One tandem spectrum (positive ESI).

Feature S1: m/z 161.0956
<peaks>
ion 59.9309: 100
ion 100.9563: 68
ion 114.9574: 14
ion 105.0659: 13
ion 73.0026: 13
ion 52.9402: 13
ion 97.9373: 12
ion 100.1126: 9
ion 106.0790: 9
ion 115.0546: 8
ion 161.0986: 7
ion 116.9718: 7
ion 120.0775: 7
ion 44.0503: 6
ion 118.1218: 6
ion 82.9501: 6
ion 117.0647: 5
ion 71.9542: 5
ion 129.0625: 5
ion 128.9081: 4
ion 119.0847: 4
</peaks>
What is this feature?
Fragments with one fitting formula: 115.0546 C9H7+, 100.1126 C6H14N+. Retention time: 471 s.

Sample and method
Species: Homo sapiens
Instrument: 6545 Q-TOF LC/MS
Study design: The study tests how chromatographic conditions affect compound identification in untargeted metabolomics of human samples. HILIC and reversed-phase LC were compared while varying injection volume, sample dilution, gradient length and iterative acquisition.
Sample: method: reversed-phase LC; dose: 5 uL injection
Dataset: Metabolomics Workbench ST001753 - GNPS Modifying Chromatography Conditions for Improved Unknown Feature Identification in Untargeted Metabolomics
